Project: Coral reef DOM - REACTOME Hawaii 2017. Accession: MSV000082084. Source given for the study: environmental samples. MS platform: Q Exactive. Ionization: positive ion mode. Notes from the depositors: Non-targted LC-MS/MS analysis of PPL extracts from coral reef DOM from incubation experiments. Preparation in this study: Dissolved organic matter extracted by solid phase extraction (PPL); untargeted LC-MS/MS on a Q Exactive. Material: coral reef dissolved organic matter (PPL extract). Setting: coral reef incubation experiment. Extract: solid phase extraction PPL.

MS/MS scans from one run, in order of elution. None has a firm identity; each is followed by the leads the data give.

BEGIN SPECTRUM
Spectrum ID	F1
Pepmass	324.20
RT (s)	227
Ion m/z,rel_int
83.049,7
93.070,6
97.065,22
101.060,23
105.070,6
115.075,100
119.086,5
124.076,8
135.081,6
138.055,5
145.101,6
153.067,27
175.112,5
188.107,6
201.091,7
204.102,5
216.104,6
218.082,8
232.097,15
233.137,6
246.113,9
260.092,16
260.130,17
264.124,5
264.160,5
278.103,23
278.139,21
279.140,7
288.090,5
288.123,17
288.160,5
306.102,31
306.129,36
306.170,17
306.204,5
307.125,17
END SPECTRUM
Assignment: By mass alone: 145.101 C11H13+, 138.055 C7H8NO2+, 135.081 C9H11O+, 124.076 C7H10NO+, 119.086 C9H11+, 115.075 C6H11O2+, 105.070 C8H9+, 101.060 C5H9O2+, 97.065 C6H9O+, 93.070 C7H9+, 83.049 C5H7O+.

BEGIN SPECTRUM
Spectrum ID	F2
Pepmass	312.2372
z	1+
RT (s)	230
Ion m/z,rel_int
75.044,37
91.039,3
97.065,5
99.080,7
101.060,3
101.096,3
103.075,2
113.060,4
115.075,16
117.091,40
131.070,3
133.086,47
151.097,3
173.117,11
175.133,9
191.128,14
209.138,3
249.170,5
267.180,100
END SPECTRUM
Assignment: By mass alone: 99.080 C6H11O+, 75.044 C3H7O2+.

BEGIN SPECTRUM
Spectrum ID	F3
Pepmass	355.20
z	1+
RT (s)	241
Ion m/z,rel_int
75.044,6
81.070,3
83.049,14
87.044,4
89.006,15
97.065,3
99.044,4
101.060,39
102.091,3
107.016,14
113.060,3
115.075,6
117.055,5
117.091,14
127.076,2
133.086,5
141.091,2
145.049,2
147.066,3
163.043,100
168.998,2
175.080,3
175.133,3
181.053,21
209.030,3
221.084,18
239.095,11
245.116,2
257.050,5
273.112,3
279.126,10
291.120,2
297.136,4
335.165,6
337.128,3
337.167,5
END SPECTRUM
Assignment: By mass alone: 117.091 C6H13O2+, 115.075 C6H11O2+, 101.060 C5H9O2+, 83.049 C5H7O+, 75.044 C3H7O2+.

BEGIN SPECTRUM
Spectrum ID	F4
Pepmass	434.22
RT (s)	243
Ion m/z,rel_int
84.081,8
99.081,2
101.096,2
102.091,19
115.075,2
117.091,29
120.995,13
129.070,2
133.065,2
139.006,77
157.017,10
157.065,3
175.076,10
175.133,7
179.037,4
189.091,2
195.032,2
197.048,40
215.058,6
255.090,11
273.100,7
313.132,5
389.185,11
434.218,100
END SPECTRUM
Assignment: By mass alone: 117.091 C6H13O2+, 102.091 C5H12NO+, 84.081 C5H10N+.

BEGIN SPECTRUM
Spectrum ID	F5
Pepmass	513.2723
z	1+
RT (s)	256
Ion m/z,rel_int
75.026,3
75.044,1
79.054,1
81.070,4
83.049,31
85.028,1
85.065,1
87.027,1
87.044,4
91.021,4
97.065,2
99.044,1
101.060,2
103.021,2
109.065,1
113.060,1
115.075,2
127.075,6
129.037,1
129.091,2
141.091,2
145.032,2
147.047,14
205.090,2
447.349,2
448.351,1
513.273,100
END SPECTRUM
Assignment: By mass alone: 141.091 C8H13O2+, 127.075 C7H11O2+, 115.075 C6H11O2+, 101.060 C5H9O2+, 97.065 C6H9O+, 87.044 C4H7O2+, 83.049 C5H7O+, 81.070 C6H9+.

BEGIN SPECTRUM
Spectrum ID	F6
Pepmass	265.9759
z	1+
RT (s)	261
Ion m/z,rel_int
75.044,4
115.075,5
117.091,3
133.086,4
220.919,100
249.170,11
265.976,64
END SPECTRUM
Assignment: No annotation.

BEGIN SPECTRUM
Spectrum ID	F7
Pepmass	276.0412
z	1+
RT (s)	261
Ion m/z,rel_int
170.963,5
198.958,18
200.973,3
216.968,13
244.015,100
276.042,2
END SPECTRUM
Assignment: Best ion formula, uncertain: C11H17BrNO2+. What was isolated is the M+2 isotope of that ion.

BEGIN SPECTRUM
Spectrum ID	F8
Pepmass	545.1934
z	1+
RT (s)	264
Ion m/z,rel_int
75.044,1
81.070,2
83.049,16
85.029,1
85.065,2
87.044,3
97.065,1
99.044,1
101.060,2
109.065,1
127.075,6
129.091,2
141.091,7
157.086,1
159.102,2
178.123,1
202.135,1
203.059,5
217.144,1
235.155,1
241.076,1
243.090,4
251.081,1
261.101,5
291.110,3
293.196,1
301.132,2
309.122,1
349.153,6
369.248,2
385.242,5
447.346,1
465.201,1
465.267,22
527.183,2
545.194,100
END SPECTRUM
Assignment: By mass alone: 159.102 C8H15O3+, 141.091 C8H13O2+, 127.075 C7H11O2+, 109.065 C7H9O+, 101.060 C5H9O2+, 87.044 C4H7O2+, 85.065 C5H9O+, 83.049 C5H7O+, 81.070 C6H9+.

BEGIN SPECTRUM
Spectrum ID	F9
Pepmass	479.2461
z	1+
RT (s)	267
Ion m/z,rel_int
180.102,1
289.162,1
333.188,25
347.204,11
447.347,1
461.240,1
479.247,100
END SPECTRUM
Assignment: No annotation.

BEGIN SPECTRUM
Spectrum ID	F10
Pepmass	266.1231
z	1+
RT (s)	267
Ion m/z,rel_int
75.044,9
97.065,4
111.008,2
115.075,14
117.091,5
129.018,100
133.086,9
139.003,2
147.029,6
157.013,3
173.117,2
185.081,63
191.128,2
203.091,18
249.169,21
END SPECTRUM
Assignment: By mass alone: 147.029 C5H7O5+, 133.086 C6H13O3+, 117.091 C6H13O2+, 115.075 C6H11O2+, 75.044 C3H7O2+.

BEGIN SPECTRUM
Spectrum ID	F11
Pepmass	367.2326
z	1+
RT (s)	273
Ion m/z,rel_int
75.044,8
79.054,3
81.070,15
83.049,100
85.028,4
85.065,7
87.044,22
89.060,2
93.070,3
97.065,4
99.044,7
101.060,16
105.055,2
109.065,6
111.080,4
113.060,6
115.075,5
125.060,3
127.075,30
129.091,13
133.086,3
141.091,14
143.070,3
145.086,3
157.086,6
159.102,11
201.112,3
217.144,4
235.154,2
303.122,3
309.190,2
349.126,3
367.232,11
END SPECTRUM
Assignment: By mass alone: 159.102 C8H15O3+, 157.086 C8H13O3+, 141.091 C8H13O2+, 129.091 C7H13O2+, 127.075 C7H11O2+, 113.060 C6H9O2+, 109.065 C7H9O+, 101.060 C5H9O2+, 99.044 C5H7O2+, 87.044 C4H7O2+, 85.065 C5H9O+, 83.049 C5H7O+, 81.070 C6H9+, 75.044 C3H7O2+.

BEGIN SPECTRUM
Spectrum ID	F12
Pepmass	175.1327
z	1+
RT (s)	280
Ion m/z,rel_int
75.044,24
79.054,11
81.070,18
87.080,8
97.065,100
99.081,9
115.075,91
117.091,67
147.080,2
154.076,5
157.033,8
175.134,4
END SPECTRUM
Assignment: By mass alone: 117.091 C6H13O2+, 115.075 C6H11O2+, 99.081 C6H11O+, 87.080 C5H11O+, 75.044 C3H7O2+.

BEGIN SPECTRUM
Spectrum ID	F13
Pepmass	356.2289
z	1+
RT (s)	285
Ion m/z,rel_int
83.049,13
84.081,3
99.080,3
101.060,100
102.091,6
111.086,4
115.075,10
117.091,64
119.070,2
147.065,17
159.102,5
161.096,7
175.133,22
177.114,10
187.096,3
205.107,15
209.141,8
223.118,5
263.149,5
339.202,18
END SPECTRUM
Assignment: By mass alone: 147.065 C6H11O4+, 117.091 C6H13O2+, 115.075 C6H11O2+, 102.091 C5H12NO+, 101.060 C5H9O2+, 83.049 C5H7O+.

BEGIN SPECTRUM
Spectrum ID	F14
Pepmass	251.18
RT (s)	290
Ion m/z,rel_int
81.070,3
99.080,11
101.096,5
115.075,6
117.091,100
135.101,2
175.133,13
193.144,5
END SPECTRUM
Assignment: By mass alone: 117.091 C6H13O2+, 101.096 C6H13O+.

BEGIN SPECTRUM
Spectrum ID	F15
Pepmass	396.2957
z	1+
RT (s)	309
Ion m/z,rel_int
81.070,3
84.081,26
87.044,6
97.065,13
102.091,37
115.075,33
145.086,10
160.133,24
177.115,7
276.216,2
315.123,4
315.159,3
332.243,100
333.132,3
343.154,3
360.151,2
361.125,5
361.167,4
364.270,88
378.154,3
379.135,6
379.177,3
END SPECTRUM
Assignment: By mass alone: 160.133 C8H18NO2+, 145.086 C7H13O3+, 115.075 C6H11O2+, 102.091 C5H12NO+, 97.065 C6H9O+, 87.044 C4H7O2+, 84.081 C5H10N+. Possible markers: 84.081 (lysine or pipecolate immonium).

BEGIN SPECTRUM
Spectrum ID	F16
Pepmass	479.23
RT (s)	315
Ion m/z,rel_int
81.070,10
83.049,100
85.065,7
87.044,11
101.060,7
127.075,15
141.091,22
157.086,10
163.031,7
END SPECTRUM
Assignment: By mass alone: 157.086 C8H13O3+, 141.091 C8H13O2+, 127.075 C7H11O2+, 101.060 C5H9O2+, 87.044 C4H7O2+, 85.065 C5H9O+, 83.049 C5H7O+, 81.070 C6H9+.
